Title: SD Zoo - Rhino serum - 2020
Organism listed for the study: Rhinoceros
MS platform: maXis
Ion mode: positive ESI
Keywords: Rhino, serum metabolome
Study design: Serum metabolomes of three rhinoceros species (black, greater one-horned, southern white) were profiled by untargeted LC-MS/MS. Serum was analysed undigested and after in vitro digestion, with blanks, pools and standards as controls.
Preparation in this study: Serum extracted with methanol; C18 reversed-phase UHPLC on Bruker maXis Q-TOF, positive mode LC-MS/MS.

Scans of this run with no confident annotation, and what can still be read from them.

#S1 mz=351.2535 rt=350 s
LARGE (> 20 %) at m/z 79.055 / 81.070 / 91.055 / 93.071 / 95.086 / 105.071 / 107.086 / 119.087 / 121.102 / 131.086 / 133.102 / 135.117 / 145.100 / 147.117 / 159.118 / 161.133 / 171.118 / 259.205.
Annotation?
Ion C21H35O4+, likely [M+H]+ of C21H34O4; structure open. Estimated probability 0.92.
Peak assignments: 79.055 C6H7+ | 81.070 C6H9+ | 91.055 C7H7+ | 93.071 C7H9+ | 95.086 C7H11+ | 105.071 C8H9+ | 107.086 C8H11+ | 119.087 C9H11+ | 121.102 C9H13+ | 131.086 C10H11+ | 133.102 C10H13+ | 135.117 C10H15+ | 147.117 C11H15+ | 159.118 C12H15+ | 161.133 C12H17+ | 171.118 C13H15+

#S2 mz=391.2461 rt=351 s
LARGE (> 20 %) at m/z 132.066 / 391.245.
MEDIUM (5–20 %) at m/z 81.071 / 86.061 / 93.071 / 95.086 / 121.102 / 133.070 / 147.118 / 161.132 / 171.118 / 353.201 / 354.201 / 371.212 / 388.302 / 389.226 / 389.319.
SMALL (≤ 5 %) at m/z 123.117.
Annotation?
Low-mass fragments fit 171.118 C13H15+, 147.118 C11H15+, 132.066 C5H10NO3+, 123.117 C9H15+, 121.102 C9H13+, 95.086 C7H11+, 93.071 C7H9+, 86.061 C4H8NO+, 81.071 C6H9+.

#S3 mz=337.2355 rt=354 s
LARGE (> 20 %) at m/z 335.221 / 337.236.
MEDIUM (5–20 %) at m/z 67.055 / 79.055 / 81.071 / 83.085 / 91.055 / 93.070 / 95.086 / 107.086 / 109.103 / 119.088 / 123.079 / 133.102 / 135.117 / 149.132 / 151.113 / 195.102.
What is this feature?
Tentative composition C18H34NaO4+.

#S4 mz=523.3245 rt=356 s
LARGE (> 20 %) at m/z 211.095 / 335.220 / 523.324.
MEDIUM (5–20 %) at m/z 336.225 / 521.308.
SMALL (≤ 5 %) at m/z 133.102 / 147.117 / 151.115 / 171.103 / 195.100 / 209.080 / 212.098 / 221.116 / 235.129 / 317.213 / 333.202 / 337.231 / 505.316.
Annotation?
Ion C27H48NaO8+, likely [M+Na]+ of C27H48O8; structure open. Estimated probability 0.81.
Peak assignments: 133.102 C10H13+ | 171.103 C9H15O3+ | 195.100 C9H16NaO3+ | 211.095 C9H16NaO4+ | 221.116 C11H18NaO3+ | 335.220 C18H32NaO4+ | 505.316 C27H46NaO7+ (H2O lost) | 523.324 C27H48NaO8+ (precursor)

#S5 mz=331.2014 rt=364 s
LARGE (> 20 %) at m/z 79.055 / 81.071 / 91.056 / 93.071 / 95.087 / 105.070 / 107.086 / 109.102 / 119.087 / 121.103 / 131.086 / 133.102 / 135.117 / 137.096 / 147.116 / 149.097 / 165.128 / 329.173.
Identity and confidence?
Ranked ion formulas (unconfirmed): C19H27N2O3+ 0.43. Low-mass fragments fit 135.117 C10H15+, 133.102 C10H13+, 131.086 C10H11+, 119.087 C9H11+, 109.102 C8H13+, 107.086 C8H11+, 105.070 C8H9+, 95.087 C7H11+, 93.071 C7H9+, 91.056 C7H7+, 81.071 C6H9+, 79.055 C6H7+. Often a marker: 91.056 (benzyl or tropylium); isomers are possible.

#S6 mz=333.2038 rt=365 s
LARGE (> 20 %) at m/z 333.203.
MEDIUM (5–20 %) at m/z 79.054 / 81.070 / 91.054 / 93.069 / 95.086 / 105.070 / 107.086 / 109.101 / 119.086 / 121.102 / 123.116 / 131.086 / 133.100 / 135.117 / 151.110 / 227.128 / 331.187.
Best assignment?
Tentative composition C18H30NaO4+. Estimated probability 0.55.
Peak assignments: 79.054 C6H7+ | 81.070 C6H9+ | 91.054 C7H7+ | 93.069 C7H9+ | 95.086 C7H11+ | 105.070 C8H9+ | 107.086 C8H11+ | 109.101 C8H13+ | 119.086 C9H11+ | 121.102 C9H13+ | 131.086 C10H11+ | 135.117 C10H15+ | 151.110 C8H16NaO+ | 227.128 C12H19O4+ | 333.203 C18H30NaO4+ (precursor)

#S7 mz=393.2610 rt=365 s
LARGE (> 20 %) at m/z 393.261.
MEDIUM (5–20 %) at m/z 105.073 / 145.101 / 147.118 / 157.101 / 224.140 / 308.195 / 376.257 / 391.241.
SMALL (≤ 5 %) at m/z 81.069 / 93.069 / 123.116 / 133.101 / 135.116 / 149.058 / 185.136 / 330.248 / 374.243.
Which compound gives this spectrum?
Tentative composition C21H38NaO5+. The call may need more than this one scan.

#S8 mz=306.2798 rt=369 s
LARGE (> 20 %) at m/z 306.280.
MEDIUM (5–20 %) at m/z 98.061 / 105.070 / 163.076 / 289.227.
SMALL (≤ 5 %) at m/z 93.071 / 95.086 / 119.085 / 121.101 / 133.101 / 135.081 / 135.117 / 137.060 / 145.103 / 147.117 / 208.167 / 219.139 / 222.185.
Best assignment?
Tentative composition C20H36NO+.

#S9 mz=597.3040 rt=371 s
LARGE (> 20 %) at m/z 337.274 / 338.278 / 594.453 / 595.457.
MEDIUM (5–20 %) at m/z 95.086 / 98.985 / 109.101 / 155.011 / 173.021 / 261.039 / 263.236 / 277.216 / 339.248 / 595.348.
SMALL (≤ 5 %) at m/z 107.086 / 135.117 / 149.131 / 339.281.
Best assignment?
Tentatively the lipid LPI 18:2 (C27H49O12P, [M+H]+). Estimated probability 0.63.
Peak assignments: 95.086 C7H11+ | 98.985 H4O4P+ | 107.086 C8H11+ | 109.101 C8H13+ | 135.117 C10H15+ | 155.011 C3H8O5P+ | 173.021 C3H10O6P+ | 261.039 C6H14O9P+ | 277.216 C18H29O2+ | 337.274 C21H37O3+

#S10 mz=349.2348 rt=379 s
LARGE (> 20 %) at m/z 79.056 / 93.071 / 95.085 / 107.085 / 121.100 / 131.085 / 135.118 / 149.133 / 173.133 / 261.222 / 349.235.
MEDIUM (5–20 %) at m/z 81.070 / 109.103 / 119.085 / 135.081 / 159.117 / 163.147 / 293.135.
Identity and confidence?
Low-mass fragments fit 149.133 C11H17+, 135.118 C10H15+, 119.085 C9H11+, 93.071 C7H9+, 81.070 C6H9+, 79.056 C6H7+.

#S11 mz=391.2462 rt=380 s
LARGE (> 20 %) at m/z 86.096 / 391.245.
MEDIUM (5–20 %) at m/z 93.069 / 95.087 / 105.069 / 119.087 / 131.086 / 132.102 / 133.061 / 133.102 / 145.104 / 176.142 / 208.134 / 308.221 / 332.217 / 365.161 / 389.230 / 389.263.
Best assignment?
Low-mass fragments fit 133.102 C10H13+, 131.086 C10H11+, 119.087 C9H11+, 95.087 C7H11+, 86.096 C5H12N+. Often a marker: 86.096 (leucine or isoleucine immonium); isomers are possible.

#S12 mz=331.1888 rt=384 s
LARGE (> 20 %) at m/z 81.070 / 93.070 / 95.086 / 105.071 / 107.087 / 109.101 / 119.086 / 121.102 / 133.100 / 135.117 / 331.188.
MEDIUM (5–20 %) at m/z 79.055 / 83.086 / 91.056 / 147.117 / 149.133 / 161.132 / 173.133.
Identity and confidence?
Tentative composition C18H28NaO4+. This ion alone may not settle the call. Estimated probability 0.77.
Peak assignments: 79.055 C6H7+ | 81.070 C6H9+ | 83.086 C6H11+ | 91.056 C7H7+ | 93.070 C7H9+ | 95.086 C7H11+ | 105.071 C8H9+ | 107.087 C8H11+ | 109.101 C8H13+ | 119.086 C9H11+ | 121.102 C9H13+ | 135.117 C10H15+ | 147.117 C11H15+ | 149.133 C11H17+ | 161.132 C12H17+ | 173.133 C13H17+ | 331.188 C18H28NaO4+ (precursor)

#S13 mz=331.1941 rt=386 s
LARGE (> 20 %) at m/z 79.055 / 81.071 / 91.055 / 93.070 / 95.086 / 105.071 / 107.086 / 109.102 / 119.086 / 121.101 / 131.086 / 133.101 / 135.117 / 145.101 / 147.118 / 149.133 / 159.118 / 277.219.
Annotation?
Ranked ion formulas (unconfirmed): C17H31O4S+ 0.35; C20H28ClN2+ 0.11. Low-mass fragments fit 159.118 C12H15+, 149.133 C11H17+, 147.118 C11H15+, 145.101 C11H13+, 135.117 C10H15+, 133.101 C10H13+, 131.086 C10H11+, 121.101 C9H13+, 119.086 C9H11+, 109.102 C8H13+, 107.086 C8H11+, 105.071 C8H9+, 95.086 C7H11+, 93.070 C7H9+, 91.055 C7H7+, 81.071 C6H9+, 79.055 C6H7+. Often a marker: 91.055 (benzyl or tropylium); isomers are possible.

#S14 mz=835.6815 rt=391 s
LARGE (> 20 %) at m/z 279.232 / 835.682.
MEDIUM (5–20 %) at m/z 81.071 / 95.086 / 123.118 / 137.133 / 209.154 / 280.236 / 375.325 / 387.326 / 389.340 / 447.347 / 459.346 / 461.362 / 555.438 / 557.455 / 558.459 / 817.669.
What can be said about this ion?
Tentative composition C54H91O6+.
Peak assignments: 81.071 C6H9+ | 95.086 C7H11+ | 123.118 C9H15+ | 137.133 C10H17+ | 209.154 C13H21O2+ | 279.232 C18H31O2+ | 387.326 C26H43O2+ | 447.347 C28H47O4+ | 459.346 C29H47O4+ | 461.362 C29H49O4+ | 817.669 C54H89O5+ (H2O lost) | 835.682 C54H91O6+ (precursor)

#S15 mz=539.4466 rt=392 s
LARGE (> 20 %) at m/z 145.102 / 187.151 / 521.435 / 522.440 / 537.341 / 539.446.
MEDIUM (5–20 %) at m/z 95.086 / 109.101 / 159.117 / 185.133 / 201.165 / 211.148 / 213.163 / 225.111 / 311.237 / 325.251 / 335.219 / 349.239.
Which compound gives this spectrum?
Tentative composition C36H59O3+.

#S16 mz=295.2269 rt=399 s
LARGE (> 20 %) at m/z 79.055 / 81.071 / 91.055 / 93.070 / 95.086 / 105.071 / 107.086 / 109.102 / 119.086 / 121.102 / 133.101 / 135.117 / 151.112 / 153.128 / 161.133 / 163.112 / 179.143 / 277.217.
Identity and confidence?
Ion C18H31O3+, likely [M+H]+ of C18H30O3; structure open. Estimated probability 0.82.
Peak assignments: 79.055 C6H7+ | 81.071 C6H9+ | 91.055 C7H7+ | 93.070 C7H9+ | 95.086 C7H11+ | 105.071 C8H9+ | 107.086 C8H11+ | 109.102 C8H13+ | 119.086 C9H11+ | 121.102 C9H13+ | 133.101 C10H13+ | 135.117 C10H15+ | 151.112 C10H15O+ | 153.128 C10H17O+ | 161.133 C12H17+ | 163.112 C11H15O+ | 179.143 C12H19O+ | 277.217 C18H29O2+ (H2O lost)

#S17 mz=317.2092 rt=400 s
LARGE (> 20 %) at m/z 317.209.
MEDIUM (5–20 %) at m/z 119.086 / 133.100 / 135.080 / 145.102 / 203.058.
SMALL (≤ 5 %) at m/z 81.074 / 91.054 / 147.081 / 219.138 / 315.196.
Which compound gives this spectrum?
Tentative composition C18H30NaO3+. Estimated probability 0.83.
Peak assignments: 91.054 C7H7+ | 119.086 C9H11+ | 145.102 C11H13+ | 147.081 C10H11O+ | 219.138 C14H19O2+ (C4H11NaO lost) | 317.209 C18H30NaO3+ (precursor)

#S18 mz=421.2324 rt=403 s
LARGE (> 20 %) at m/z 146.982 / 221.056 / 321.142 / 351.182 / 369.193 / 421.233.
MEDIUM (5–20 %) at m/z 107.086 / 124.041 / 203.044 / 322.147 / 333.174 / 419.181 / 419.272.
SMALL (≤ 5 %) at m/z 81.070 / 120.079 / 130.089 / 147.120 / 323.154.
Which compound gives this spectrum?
Ion formula C18H39NaO7P+; adduct and structure open.

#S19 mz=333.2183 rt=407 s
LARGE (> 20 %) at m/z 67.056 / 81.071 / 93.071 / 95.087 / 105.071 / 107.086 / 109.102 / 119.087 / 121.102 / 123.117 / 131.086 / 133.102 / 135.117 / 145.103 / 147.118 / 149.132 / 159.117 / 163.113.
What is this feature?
Low-mass fragments fit 147.118 C11H15+, 135.117 C10H15+, 133.102 C10H13+, 131.086 C10H11+, 123.117 C9H15+, 121.102 C9H13+, 119.087 C9H11+, 109.102 C8H13+, 107.086 C8H11+, 105.071 C8H9+, 95.087 C7H11+, 93.071 C7H9+, 67.056 C5H7+.

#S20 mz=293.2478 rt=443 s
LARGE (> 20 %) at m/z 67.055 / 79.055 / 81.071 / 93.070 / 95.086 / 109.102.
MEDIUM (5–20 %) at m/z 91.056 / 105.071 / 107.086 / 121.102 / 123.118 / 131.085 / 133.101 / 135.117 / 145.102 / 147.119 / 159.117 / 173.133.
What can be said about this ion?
Tentatively the lipid FA 18:3 methyl ester (C19H32O2, [M+H]+). Estimated probability 0.58.
Peak assignments: 67.055 C5H7+ | 79.055 C6H7+ | 81.071 C6H9+ | 93.070 C7H9+ | 95.086 C7H11+ | 105.071 C8H9+ | 107.086 C8H11+ | 109.102 C8H13+ | 121.102 C9H13+ | 123.118 C9H15+ | 133.101 C10H13+ | 135.117 C10H15+ | 145.102 C11H13+ | 159.117 C12H15+

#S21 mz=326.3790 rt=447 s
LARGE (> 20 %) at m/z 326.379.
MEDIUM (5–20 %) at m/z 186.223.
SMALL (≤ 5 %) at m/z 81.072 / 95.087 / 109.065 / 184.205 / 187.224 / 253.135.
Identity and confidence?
[M]+ of C22H48N; a weak lead is Didecyl-dimethylammonium, CCCCCCCCCC[N+](C)(C)CCCCCCCCCC or something close to it. Class: Organonitrogen compounds. A better scan would help confirm this. Estimated probability 0.59.
Structure candidates for C22H48N [M]+, most likely first: Didecyl-dimethylammonium, CCCCCCCCCC[N+](C)(C)CCCCCCCCCC (59%) | other (41%)
Peak assignments: 186.223 C12H28N+ | 326.379 C22H48N+ (precursor)

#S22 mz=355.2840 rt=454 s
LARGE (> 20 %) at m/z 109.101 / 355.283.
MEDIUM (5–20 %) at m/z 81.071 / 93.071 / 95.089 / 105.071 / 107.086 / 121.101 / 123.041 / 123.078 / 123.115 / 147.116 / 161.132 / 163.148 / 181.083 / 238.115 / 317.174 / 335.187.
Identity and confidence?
Low-mass fragments fit 109.101 C8H13+, 107.086 C8H11+, 93.071 C7H9+, 81.071 C6H9+.

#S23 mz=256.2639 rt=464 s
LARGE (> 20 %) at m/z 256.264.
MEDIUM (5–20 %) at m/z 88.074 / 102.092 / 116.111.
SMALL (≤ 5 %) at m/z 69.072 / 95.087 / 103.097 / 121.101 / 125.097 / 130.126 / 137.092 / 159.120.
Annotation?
Ion formula C16H34NO+; adduct and structure open. A better scan would help confirm this.

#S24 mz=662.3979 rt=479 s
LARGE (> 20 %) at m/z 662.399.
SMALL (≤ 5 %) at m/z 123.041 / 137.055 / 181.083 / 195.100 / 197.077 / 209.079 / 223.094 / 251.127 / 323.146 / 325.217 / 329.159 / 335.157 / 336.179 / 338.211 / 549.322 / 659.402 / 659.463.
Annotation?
[M+Na]+ of C33H57N3O9; a weak lead is Enniatin B, CC(C)C1OC(=O)C(C(C)C)N(C)C(=O)C(C(C)C)OC(=O)C(C(C)C)N(C)C(=O)C(C(C)C)OC(=O)C(C(C)C)N(C)C1=O or something close to it. Estimated probability 0.56.
Structure candidates for C33H57N3O9 [M+Na]+, most likely first: Enniatin B, CC(C)C1OC(=O)C(C(C)C)N(C)C(=O)C(C(C)C)OC(=O)C(C(C)C)N(C)C(=O)C(C(C)C)OC(=O)C(C(C)C)N(C)C1=O (36%) | other (64%)
Peak assignments: 123.041 C2H7N2O4+ | 137.055 C3H9N2O4+ | 195.100 C9H16NaO3+ | 197.077 C5H13N2O6+ | 209.079 C9H14NaO4+ | 251.127 C12H20NaO4+ | 662.399 C33H57N3NaO9+ (precursor)

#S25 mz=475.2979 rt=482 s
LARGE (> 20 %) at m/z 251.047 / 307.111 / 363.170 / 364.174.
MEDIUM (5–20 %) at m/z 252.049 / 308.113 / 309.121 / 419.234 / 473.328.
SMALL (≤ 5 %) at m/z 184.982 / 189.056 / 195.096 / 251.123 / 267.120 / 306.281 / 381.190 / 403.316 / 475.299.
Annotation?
Ion C28H44O4P+, likely [M+H]+ of C28H43O4P; structure open. A better scan would help confirm this. Estimated probability 0.82.
Structure candidates for C28H43O4P [M+H]+, most likely first: bis(2,4-ditert-butylphenyl) hydrogen phosphate, CC(C)(C)c1ccc(OP(=O)(O)Oc2ccc(C(C)(C)C)cc2C(C)(C)C)c(C(C)(C)C)c1 (36%) | bis(2,6-ditert-butylphenyl) hydrogen phosphate, CC(C)(C)c1cccc(C(C)(C)C)c1OP(=O)(O)Oc1c(C(C)(C)C)cccc1C(C)(C)C (5%) | bis(4-tert-butylphenyl) 2-ethylhexyl phosphate, CCCCC(CC)COP(=O)(Oc1ccc(C(C)(C)C)cc1)Oc1ccc(C(C)(C)C)cc1 (3%) | CC(C)(C)CC(C)(C)c1ccc(OP(=O)(O)Oc2ccc(C(C)(C)CC(C)(C)C)cc2)cc1 (3%) | other (53%)
Peak assignments: 251.047 C12H12O4P+ | 307.111 C16H20O4P+ | 419.234 C24H36O4P+ (C4H8 lost) | 475.299 C28H44O4P+ (precursor)
